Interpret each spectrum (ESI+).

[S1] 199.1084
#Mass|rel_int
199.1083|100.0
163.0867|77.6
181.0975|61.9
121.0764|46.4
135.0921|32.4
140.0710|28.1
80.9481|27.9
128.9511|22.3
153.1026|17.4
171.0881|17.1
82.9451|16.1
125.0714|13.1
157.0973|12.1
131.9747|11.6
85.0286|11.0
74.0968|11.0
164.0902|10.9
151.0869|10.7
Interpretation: Peaks explained: 181.0975 C9H13N2O2+, 163.0867 C9H11N2O+. C9H15N2O3+; most likely C9H14N2O3 as [M+H]+. No structure assigned. Eluted at 0.5 min.
Chance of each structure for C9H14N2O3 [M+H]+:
  2-Methyl-3-(2',3',4'-trihydroxybutyl)pyrazine, Cc1nccnc1CC(O)C(O)CO (0.25)
  4-(6-methylpyrazin-2-yl)butane-1,2,3-triol, Cc1cncc(CC(O)C(O)CO)n1 (0.17)
  other (0.58)

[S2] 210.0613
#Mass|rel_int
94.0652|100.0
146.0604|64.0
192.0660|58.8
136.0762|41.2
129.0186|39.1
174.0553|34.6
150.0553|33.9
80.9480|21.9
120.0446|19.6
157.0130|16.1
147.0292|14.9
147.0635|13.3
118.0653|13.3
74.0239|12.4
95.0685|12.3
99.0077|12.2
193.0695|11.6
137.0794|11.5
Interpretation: Peaks explained: 157.0130 C6H5O5+, 147.0292 C5H7O5+, 129.0186 C5H5O4+. C6H12NO7+; most likely C6H8O7 as [M+NH4]+. No structure assigned. Much of the strong signal is not assigned to this ion. Eluted at 0.5 min.

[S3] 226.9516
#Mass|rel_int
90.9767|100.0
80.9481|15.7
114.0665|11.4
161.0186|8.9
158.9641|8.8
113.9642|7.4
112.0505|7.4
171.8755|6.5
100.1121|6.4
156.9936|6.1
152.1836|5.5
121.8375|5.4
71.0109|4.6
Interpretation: Reads as inorganic or metal-containing ion. Eluted at 0.5 min.

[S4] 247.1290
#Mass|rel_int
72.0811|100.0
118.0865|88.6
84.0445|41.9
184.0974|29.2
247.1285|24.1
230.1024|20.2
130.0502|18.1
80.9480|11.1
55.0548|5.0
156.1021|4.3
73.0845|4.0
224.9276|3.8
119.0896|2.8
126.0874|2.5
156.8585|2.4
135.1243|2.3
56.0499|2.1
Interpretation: Main product ions: 230.1024 C10H16NO5+, 184.0974 C9H14NO3+, 130.0502 C5H8NO3+, 118.0865 C5H12NO2+, 84.0445 C4H6NO+, 72.0811 C4H10N+. Likely gamma-glutamylvaline, CC(C)C(NC(=O)CCC(N)C(=O)O)C(=O)O (C10H18N2O5, [M+H]+). Likely class: Carboxylic acids and derivatives. Eluted at 0.5 min.
Chance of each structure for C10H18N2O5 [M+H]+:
  gamma-glutamylvaline, CC(C)C(NC(=O)CCC(N)C(=O)O)C(=O)O (0.70)
  2-amino-5-[[(1S)-1-carboxybutyl]amino]-5-oxopentanoic acid, CCCC(NC(=O)CCC(N)C(=O)O)C(=O)O (0.04)
  other (0.26)

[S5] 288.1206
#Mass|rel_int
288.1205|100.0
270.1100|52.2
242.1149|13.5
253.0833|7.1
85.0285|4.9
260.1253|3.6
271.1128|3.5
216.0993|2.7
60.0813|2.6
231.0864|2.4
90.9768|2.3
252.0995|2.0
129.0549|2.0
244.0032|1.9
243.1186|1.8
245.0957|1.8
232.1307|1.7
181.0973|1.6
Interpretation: Tentative composition C14H19NNaO4+. A better scan would help confirm this. Eluted at 0.5 min.

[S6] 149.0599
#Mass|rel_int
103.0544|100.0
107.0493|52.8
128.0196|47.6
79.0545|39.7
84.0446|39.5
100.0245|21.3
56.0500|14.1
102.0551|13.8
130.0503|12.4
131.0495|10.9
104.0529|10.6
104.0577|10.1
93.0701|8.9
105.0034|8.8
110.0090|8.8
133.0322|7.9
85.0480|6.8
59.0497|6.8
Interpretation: Fragments: 107.0493 C7H7O+, 103.0544 C8H7+, 79.0545 C6H7+. C9H9O2+; most likely C9H8O2 as [M+H]+. No structure assigned. Eluted at 0.5 min.
Chance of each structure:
  O=C(O)CC(O)c1ccccc1 as [M+H-H2O]+ (0.16)
  3-Isochromanone, O=C1Cc2ccccc2CO1 as [M+H]+ (0.03)
  other (0.81)

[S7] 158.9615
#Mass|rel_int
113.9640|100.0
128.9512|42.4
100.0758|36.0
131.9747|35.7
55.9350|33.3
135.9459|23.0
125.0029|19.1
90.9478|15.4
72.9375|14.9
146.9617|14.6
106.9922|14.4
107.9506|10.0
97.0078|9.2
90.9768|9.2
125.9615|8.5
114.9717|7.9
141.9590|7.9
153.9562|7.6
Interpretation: Reads as inorganic or metal-containing ion. Eluted at 0.5 min.

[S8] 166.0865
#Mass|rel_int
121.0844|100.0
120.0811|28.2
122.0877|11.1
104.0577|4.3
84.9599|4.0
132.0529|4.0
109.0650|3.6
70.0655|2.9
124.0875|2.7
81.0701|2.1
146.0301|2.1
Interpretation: Composition C9H12NO2+; not identified further. Much of the strong signal is not assigned to this ion. Eluted at 0.5 min.

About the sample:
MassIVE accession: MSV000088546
